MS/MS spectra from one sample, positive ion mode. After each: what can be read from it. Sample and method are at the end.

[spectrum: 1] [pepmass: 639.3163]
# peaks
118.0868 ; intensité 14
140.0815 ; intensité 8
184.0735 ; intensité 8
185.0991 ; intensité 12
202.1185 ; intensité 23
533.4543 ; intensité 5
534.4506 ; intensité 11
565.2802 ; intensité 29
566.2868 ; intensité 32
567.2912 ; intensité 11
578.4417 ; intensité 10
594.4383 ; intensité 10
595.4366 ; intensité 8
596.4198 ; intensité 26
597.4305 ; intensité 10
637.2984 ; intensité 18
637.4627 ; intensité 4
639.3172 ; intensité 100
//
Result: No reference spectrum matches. No formula scored well. Low-mass fragments fit 118.0868 C5H12NO2+. Elutes at 1016 s.

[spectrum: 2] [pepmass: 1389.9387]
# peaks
97.0652 ; intensité 32 [C6H9O+]
107.0857 ; intensité 35 [C8H11+]
109.1015 ; intensité 24 [C8H13+]
119.0856 ; intensité 23 [C9H11+]
121.1012 ; intensité 20 [C9H13+]
123.0807 ; intensité 49 [C8H11O+]
133.1012 ; intensité 23 [C10H13+]
135.1169 ; intensité 25 [C10H15+]
145.1011 ; intensité 29 [C11H13+]
147.1167 ; intensité 28 [C11H15+]
149.1322 ; intensité 22 [C11H17+]
155.1062 ; intensité 33
159.1167 ; intensité 32 [C12H15+]
161.1329 ; intensité 20 [C12H17+]
183.1376 ; intensité 32
209.1529 ; intensité 42
223.1689 ; intensité 100
263.2003 ; intensité 51
//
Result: Ion formula probably C78H133O20+. (p = 0.81). Elutes at 1018 s.

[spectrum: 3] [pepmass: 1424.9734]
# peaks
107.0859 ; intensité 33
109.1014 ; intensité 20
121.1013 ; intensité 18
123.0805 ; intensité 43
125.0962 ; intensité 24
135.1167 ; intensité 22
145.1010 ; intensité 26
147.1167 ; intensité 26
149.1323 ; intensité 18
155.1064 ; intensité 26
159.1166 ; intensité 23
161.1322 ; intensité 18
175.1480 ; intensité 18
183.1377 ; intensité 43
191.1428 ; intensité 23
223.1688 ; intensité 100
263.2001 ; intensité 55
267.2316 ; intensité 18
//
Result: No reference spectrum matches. No formula scored well. Low-mass fragments fit 135.1167 C10H15+, 121.1013 C9H13+, 109.1014 C8H13+, 107.0859 C8H11+. Elutes at 1019 s.

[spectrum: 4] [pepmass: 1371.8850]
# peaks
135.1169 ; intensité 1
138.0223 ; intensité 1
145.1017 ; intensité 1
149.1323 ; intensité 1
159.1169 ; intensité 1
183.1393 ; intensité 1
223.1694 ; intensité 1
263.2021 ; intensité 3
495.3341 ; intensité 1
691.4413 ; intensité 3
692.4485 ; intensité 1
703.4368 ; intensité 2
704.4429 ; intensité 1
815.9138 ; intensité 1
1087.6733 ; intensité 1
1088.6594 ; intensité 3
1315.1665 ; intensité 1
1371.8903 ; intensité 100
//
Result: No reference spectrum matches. No formula scored well. Low-mass fragments fit 159.1169 C12H15+, 145.1017 C11H13+, 135.1169 C10H15+. Elutes at 1014 s.

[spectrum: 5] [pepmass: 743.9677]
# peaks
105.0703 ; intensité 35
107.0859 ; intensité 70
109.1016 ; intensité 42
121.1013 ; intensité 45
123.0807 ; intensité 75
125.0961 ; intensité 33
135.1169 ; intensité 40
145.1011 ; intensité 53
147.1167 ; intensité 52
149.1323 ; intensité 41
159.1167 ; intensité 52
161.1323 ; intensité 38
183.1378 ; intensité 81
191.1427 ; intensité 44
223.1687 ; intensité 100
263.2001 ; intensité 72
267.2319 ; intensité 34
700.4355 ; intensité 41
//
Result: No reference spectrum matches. No formula scored well. Low-mass fragments fit 145.1011 C11H13+, 135.1169 C10H15+, 121.1013 C9H13+, 109.1016 C8H13+, 107.0859 C8H11+, 105.0703 C8H9+. Elutes at 1020 s.

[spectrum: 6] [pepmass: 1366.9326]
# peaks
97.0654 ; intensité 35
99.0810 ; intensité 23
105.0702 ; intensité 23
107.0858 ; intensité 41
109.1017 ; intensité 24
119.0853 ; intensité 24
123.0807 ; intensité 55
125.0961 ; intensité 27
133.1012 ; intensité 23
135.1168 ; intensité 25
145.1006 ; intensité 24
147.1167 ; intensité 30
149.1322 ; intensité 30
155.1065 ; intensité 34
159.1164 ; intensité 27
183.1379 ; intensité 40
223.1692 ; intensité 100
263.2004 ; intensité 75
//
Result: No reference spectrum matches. No formula scored well. Low-mass fragments fit 147.1167 C11H15+, 135.1168 C10H15+, 133.1012 C10H13+, 123.0807 C8H11O+, 109.1017 C8H13+, 107.0858 C8H11+, 105.0702 C8H9+, 99.0810 C6H11O+, 97.0654 C6H9O+. Elutes at 1017 s.

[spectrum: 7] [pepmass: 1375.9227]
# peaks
95.0497 ; intensité 32 [C6H7O+]
95.0859 ; intensité 49 [C7H11+]
97.0652 ; intensité 47 [C6H9O+]
105.0701 ; intensité 30 [C8H9+]
107.0861 ; intensité 57 [C8H11+]
119.0854 ; intensité 37 [C9H11+]
123.0805 ; intensité 60 [C8H11O+]
133.1013 ; intensité 41 [C10H13+]
135.1168 ; intensité 34 [C10H15+]
147.1168 ; intensité 29 [C11H15+]
155.1065 ; intensité 40 [C9H15O2+]
159.1166 ; intensité 33 [C12H15+]
161.1322 ; intensité 29 [C12H17+]
183.1375 ; intensité 36
209.1535 ; intensité 47 [C13H21O2+]
223.1692 ; intensité 100 [C14H23O2+]
263.2001 ; intensité 58
1373.8966 ; intensité 43
//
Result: Ion C77H131O20+, likely [M+H]+ of C77H130O20; structure open. (p = 0.81). Elutes at 1016 s.
Ranked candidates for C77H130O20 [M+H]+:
  COC1CC(C)OC(CCC(C)C(O)C(C)C2CC(O)CC(O)C(C)C(OC)CC3CC=CC(CC(O)CC=C(C)C=CC(=O)OC(C(C)CCC4CC(OC)CC(C)O4)C(C)C(O)C(C)C(O)CC(O)C(C)C(OC)CC4CC=CC(CC(O)CC=C(C)C=CC(=O)O2)O4)O3)C1 (8%)
  swinholide B, COC1CC(C)OC(CCC(C)C(O)C(C)C2OC(=O)C=CC(C)=CCC(O)CC3C=CCC(CC(OC)C(C)C(O)CC(O)C(C)C(C(C)C(O)C(C)CCC4CC(OC)CC(C)O4)OC(=O)C=CC(C)=CCC(O)CC4C=CCC(CC(OC)CC(O)CC(O)C2C)O4)O3)C1 (6%)
  swinholide G, COC1CC(C)OC(CCC(C)C(O)C(C)C2CC(O)CC(O)C(C)C(OC)CC3CC=CC(CC(O)CC=C(C)C=CC(=O)OC(C(C)C(O)C(C)CCC4CC(OC)CC(C)O4)C(C)C(O)CC(O)C(C)C(OC)CC4CC=CC(CC(O)CC=C(C)C=CC(=O)O2)O4)O3)C1 (4%)
  something else (82%)

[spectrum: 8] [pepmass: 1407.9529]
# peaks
107.0858 ; intensité 31 [C8H11+]
109.1015 ; intensité 20 [C8H13+]
121.1015 ; intensité 20 [C9H13+]
123.0805 ; intensité 37 [C8H11O+]
125.0962 ; intensité 24 [C8H13O+]
133.1013 ; intensité 22 [C10H13+]
135.1170 ; intensité 18 [C10H15+]
145.1008 ; intensité 23 [C11H13+]
147.1165 ; intensité 22 [C11H15+]
149.1321 ; intensité 18 [C11H17+]
155.1061 ; intensité 23
159.1165 ; intensité 19 [C12H15+]
161.1324 ; intensité 19 [C12H17+]
183.1378 ; intensité 32 [C11H19O2+]
191.1429 ; intensité 20 [C13H19O+]
223.1689 ; intensité 100
224.1721 ; intensité 18
263.2003 ; intensité 45
//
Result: Ion formula probably C78H135O21+. This ion alone may not settle the call. (p = 0.70). Elutes at 1016 s.

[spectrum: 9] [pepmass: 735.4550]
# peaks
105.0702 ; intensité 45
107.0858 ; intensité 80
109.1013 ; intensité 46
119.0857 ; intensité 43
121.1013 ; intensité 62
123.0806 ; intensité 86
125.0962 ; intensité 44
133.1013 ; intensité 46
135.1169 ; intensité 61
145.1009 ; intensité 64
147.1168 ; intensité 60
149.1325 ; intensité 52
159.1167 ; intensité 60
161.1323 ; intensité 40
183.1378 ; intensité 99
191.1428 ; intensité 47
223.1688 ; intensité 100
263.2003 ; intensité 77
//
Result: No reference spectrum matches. No formula scored well. Low-mass fragments fit 149.1325 C11H17+, 147.1168 C11H15+, 135.1169 C10H15+, 133.1013 C10H13+, 121.1013 C9H13+, 119.0857 C9H11+, 109.1013 C8H13+, 107.0858 C8H11+, 105.0702 C8H9+. Elutes at 1015 s.

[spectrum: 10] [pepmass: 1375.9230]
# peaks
95.0858 ; intensité 20 [C7H11+]
97.0652 ; intensité 18 [C6H9O+]
107.0857 ; intensité 33 [C8H11+]
109.1014 ; intensité 20 [C8H13+]
121.1014 ; intensité 16 [C9H13+]
123.0806 ; intensité 38 [C8H11O+]
125.0962 ; intensité 19 [C8H13O+]
145.1013 ; intensité 25 [C11H13+]
147.1168 ; intensité 18 [C11H15+]
155.1069 ; intensité 20 [C9H15O2+]
159.1168 ; intensité 19 [C12H15+]
183.1380 ; intensité 27 [C11H19O2+]
209.1526 ; intensité 18
223.1692 ; intensité 50 [C14H23O2+]
263.2001 ; intensité 37
1372.8933 ; intensité 47
1373.8981 ; intensité 100
1375.9180 ; intensité 19 [precursor]
//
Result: Ion formula probably C77H131O20+. (p = 0.83). Elutes at 1014 s.

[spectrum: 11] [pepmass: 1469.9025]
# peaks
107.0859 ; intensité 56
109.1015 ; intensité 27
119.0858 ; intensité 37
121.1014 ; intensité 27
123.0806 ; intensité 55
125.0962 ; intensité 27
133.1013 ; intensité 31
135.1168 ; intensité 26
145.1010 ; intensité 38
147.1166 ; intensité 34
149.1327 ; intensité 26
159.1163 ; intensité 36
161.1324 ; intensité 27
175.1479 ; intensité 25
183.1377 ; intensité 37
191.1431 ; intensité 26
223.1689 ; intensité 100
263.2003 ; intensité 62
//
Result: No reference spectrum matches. No formula scored well. Low-mass fragments fit 149.1327 C11H17+, 145.1010 C11H13+, 135.1168 C10H15+, 133.1013 C10H13+, 121.1014 C9H13+, 119.0858 C9H11+, 109.1015 C8H13+, 107.0859 C8H11+. Elutes at 1015 s.

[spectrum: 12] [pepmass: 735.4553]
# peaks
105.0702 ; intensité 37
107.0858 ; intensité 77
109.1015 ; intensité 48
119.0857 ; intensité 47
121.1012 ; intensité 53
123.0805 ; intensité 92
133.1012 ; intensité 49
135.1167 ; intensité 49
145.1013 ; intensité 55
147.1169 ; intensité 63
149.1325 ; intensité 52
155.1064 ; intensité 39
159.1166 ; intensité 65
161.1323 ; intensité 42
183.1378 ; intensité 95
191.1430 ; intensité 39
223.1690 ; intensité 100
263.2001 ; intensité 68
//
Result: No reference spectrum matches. No formula scored well. Low-mass fragments fit 149.1325 C11H17+, 147.1169 C11H15+, 145.1013 C11H13+, 135.1167 C10H15+, 133.1012 C10H13+, 121.1012 C9H13+, 119.0857 C9H11+, 109.1015 C8H13+, 107.0858 C8H11+, 105.0702 C8H9+. Elutes at 1021 s.

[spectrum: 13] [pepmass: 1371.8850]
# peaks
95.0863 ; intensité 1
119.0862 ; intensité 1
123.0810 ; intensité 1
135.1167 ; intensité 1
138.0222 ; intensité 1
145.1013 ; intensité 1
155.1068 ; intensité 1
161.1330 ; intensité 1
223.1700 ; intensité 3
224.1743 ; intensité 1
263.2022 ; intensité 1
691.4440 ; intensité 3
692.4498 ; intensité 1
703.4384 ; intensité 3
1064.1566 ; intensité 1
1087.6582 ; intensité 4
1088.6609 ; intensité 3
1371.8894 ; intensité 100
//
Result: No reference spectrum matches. No formula scored well. Low-mass fragments fit 161.1330 C12H17+, 145.1013 C11H13+, 135.1167 C10H15+, 123.0810 C8H11O+, 119.0862 C9H11+, 95.0863 C7H11+. Elutes at 1014 s.

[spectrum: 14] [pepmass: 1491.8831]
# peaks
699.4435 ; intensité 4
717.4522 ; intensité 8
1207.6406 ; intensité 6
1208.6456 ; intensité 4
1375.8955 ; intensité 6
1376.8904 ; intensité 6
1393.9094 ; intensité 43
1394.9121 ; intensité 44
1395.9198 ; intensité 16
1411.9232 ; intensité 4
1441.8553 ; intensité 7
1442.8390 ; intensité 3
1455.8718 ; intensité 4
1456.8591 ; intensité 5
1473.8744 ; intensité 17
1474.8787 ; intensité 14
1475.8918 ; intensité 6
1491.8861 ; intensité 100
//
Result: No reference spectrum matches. No formula scored well. Neutral losses: H2O to 1473.8744, H3PO4 to 1393.9094. Elutes at 1015 s.

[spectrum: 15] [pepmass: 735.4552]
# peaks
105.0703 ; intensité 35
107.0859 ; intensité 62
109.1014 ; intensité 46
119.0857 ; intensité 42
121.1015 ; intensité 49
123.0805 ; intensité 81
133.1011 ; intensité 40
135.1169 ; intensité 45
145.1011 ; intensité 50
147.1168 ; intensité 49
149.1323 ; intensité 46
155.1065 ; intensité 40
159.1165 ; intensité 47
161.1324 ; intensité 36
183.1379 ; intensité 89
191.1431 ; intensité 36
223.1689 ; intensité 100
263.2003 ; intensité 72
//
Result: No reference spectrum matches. No formula scored well. Low-mass fragments fit 161.1324 C12H17+, 147.1168 C11H15+, 145.1011 C11H13+, 135.1169 C10H15+, 133.1011 C10H13+, 121.1015 C9H13+, 119.0857 C9H11+, 109.1014 C8H13+, 107.0859 C8H11+, 105.0703 C8H9+. Elutes at 1019 s.

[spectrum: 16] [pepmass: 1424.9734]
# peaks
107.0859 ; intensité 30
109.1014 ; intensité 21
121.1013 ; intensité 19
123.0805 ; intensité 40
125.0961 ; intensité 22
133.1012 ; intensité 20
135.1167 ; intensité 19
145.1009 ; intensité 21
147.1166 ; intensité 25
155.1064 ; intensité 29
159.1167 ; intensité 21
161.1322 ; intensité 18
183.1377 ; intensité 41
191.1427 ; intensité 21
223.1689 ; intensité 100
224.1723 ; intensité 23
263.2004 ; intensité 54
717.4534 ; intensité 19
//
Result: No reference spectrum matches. No formula scored well. Low-mass fragments fit 135.1167 C10H15+, 133.1012 C10H13+, 121.1013 C9H13+, 109.1014 C8H13+, 107.0859 C8H11+. Elutes at 1021 s.

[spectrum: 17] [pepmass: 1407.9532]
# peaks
97.0653 ; intensité 30 [C6H9O+]
105.0703 ; intensité 18 [C8H9+]
107.0859 ; intensité 34 [C8H11+]
109.1015 ; intensité 21 [C8H13+]
119.0856 ; intensité 19 [C9H11+]
123.0806 ; intensité 44 [C8H11O+]
125.0962 ; intensité 21 [C8H13O+]
133.1011 ; intensité 22 [C10H13+]
135.1169 ; intensité 20 [C10H15+]
145.1010 ; intensité 26 [C11H13+]
147.1165 ; intensité 23 [C11H15+]
155.1067 ; intensité 23 [C9H15O2+]
159.1166 ; intensité 27 [C12H15+]
161.1324 ; intensité 23 [C12H17+]
183.1378 ; intensité 32 [C11H19O2+]
187.1477 ; intensité 19
223.1689 ; intensité 100
263.2002 ; intensité 50
//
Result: Ion formula probably C78H135O21+. This ion alone may not settle the call. (p = 0.75). Elutes at 1017 s.

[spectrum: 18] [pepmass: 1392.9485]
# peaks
97.0652 ; intensité 31 [C6H9O+]
107.0858 ; intensité 37 [C8H11+]
109.1014 ; intensité 22 [C8H13+]
121.1013 ; intensité 21 [C9H13+]
123.0805 ; intensité 50 [C8H11O+]
125.0963 ; intensité 22 [C8H13O+]
135.1168 ; intensité 24 [C10H15+]
145.1010 ; intensité 24 [C11H13+]
147.1166 ; intensité 33 [C11H15+]
149.1324 ; intensité 24 [C11H17+]
155.1063 ; intensité 33 [C9H15O2+]
159.1166 ; intensité 29 [C12H15+]
161.1323 ; intensité 21 [C12H17+]
183.1376 ; intensité 38
191.1427 ; intensité 22
209.1533 ; intensité 40
223.1688 ; intensité 100
263.2003 ; intensité 57
//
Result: Ion formula probably C77H134NO20+. (p = 0.78). Elutes at 1017 s.

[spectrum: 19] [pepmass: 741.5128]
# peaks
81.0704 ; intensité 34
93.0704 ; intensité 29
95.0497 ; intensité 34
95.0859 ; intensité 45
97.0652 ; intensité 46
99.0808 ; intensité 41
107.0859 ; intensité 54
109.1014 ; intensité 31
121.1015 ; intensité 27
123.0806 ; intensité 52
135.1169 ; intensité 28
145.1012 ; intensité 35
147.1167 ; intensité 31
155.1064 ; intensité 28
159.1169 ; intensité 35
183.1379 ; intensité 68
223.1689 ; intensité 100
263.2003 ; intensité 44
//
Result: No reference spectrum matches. No formula scored well. Low-mass fragments fit 159.1169 C12H15+, 147.1167 C11H15+, 145.1012 C11H13+, 135.1169 C10H15+, 121.1015 C9H13+, 109.1014 C8H13+, 107.0859 C8H11+, 99.0808 C6H11O+, 97.0652 C6H9O+, 95.0859 C7H11+, 95.0497 C6H7O+, 93.0704 C7H9+, 81.0704 C6H9+. Elutes at 1021 s.

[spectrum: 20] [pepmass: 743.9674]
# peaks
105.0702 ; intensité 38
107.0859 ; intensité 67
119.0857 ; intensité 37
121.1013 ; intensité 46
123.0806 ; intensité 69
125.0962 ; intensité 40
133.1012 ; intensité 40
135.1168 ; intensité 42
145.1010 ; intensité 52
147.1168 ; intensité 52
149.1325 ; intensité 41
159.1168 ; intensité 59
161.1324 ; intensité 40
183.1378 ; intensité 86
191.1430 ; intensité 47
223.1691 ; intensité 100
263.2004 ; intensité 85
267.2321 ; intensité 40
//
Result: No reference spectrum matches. No formula scored well. Low-mass fragments fit 161.1324 C12H17+, 159.1168 C12H15+, 149.1325 C11H17+, 147.1168 C11H15+, 135.1168 C10H15+, 133.1012 C10H13+, 121.1013 C9H13+, 119.0857 C9H11+, 107.0859 C8H11+, 105.0702 C8H9+. Elutes at 1017 s.

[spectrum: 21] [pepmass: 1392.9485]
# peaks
97.0652 ; intensité 37 [C6H9O+]
107.0859 ; intensité 38 [C8H11+]
109.1015 ; intensité 21 [C8H13+]
121.1013 ; intensité 24 [C9H13+]
123.0805 ; intensité 48 [C8H11O+]
125.0962 ; intensité 25 [C8H13O+]
133.1011 ; intensité 25 [C10H13+]
135.1167 ; intensité 28 [C10H15+]
145.1010 ; intensité 29 [C11H13+]
147.1166 ; intensité 29 [C11H15+]
155.1066 ; intensité 30 [C9H15O2+]
159.1168 ; intensité 27 [C12H15+]
161.1324 ; intensité 22 [C12H17+]
183.1379 ; intensité 41 [C11H19O2+]
191.1428 ; intensité 22 [C13H19O+]
209.1533 ; intensité 37
223.1689 ; intensité 100
263.2004 ; intensité 51 [C17H27O2+]
//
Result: Ion formula probably C77H134NO20+. (p = 0.78). Elutes at 1015 s.

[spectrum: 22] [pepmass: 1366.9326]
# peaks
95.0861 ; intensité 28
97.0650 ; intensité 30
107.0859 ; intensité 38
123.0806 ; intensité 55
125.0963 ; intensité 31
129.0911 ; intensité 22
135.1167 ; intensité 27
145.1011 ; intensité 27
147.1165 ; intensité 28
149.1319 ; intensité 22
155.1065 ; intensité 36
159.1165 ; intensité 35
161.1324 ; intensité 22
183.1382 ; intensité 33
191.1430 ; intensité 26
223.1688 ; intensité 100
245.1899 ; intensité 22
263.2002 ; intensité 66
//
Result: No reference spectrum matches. No formula scored well. Low-mass fragments fit 145.1011 C11H13+, 135.1167 C10H15+, 107.0859 C8H11+, 97.0650 C6H9O+, 95.0861 C7H11+. Elutes at 1018 s.

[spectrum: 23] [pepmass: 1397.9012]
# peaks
97.0654 ; intensité 2 [C6H9O+]
119.0860 ; intensité 2 [C9H11+]
123.0808 ; intensité 2 [C8H11O+]
159.1173 ; intensité 2 [C12H15+]
223.1689 ; intensité 3
263.2015 ; intensité 2 [C17H27O2+]
481.3150 ; intensité 2 [C25H46NaO7+]
495.3293 ; intensité 3
703.4380 ; intensité 7
704.4404 ; intensité 3
717.4532 ; intensité 7
718.4612 ; intensité 3
719.4668 ; intensité 3
1113.6655 ; intensité 3 [C58H97O20+]
1114.6735 ; intensité 3 [C58H98O20+•]
1115.6810 ; intensité 3 [C58H99O20+]
1116.7046 ; intensité 2 [C62H100O17+•]
1397.9056 ; intensité 100 [precursor]
//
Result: Ion formula probably C77H130NaO20+. This scan alone may not settle the call. (p = 0.81). Elutes at 1015 s.

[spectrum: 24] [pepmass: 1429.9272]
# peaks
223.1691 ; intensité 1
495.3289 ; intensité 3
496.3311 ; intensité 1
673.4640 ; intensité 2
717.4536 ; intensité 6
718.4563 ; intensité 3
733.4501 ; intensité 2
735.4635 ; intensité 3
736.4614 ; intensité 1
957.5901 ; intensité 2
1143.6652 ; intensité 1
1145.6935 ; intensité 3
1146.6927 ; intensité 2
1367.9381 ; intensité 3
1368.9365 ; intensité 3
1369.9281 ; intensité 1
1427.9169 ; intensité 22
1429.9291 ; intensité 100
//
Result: Ion formula probably C78H134NaO21+. This ion alone may not settle the call. Elutes at 1019 s.

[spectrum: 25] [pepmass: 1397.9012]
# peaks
97.0656 ; intensité 7 [C6H9O+]
123.0809 ; intensité 7 [C8H11O+]
135.1173 ; intensité 7 [C10H15+]
145.1014 ; intensité 10 [C11H13+]
147.1173 ; intensité 8 [C11H15+]
159.1173 ; intensité 7 [C12H15+]
175.1484 ; intensité 6 [C13H19+]
223.1679 ; intensité 10 [C12H24NaO2+]
495.3314 ; intensité 11 [C26H48NaO7+]
703.4373 ; intensité 15
704.4462 ; intensité 9
717.4559 ; intensité 12
718.4576 ; intensité 13
719.4673 ; intensité 12
1113.6709 ; intensité 7 [C60H98NaO17+]
1114.6730 ; intensité 7 [C58H98O20+•]
1115.6853 ; intensité 9 [C60H100NaO17+]
1397.9093 ; intensité 100 [precursor]
//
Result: Ion formula probably C77H130NaO20+. This scan alone may not settle the call. (p = 0.81). Elutes at 1014 s.

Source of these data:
Organism or sample type: Theonella swinhoei
Acquired on: Q Exactive
Preparation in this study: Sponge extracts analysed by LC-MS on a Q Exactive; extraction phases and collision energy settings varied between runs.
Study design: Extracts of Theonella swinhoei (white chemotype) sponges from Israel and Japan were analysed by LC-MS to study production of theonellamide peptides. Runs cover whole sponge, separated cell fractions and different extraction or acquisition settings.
Sample: material: sponge tissue
Project: Theonella swinhoei (white chemotype)
